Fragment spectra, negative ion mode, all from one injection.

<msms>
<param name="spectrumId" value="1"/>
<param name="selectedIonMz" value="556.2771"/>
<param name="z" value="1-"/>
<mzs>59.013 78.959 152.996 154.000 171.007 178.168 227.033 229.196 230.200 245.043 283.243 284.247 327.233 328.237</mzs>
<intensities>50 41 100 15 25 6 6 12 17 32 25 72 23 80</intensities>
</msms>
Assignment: Tentatively the lipid LPG 22:6 (C28H45O9P, [M-H]-). The selected precursor is its M+1 isotope peak. Estimated probability 0.56. RT 9.6 min.

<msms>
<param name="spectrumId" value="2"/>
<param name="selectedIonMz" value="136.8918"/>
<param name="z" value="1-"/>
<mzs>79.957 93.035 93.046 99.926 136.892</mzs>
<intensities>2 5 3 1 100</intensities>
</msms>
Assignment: Likely inorganic or metal-containing ion. A better scan would help confirm this. Estimated probability 0.78. RT 9.6 min.

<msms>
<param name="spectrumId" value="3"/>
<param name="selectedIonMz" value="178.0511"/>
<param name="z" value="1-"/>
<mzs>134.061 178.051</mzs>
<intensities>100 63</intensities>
<assignment>"C8H8NO- loss of CO2" "precursor"</assignment>
</msms>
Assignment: Tentatively Hippuric acid, O=C(O)CNC(=O)c1ccccc1 or a related isomer (C9H9NO3, [M-H]-). Estimated probability 0.69. RT 9.5 min.
Structure candidates for C9H9NO3 [M-H]-, most likely first: 0.35 Hippuric acid, O=C(O)CNC(=O)c1ccccc1 | 0.65 none of these

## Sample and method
Organism or sample type: Mus musculus
MS platform: Thermo Exactive Plus Orbitrap
Preparation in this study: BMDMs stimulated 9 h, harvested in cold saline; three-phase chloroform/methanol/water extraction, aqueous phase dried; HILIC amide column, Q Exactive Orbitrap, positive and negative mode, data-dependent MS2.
Sample: treatment: medium control (no LPS, complete medium); genotype: wild type; material: bone marrow-derived macrophages; time: 9 h; method: HILIC, negative mode
Study: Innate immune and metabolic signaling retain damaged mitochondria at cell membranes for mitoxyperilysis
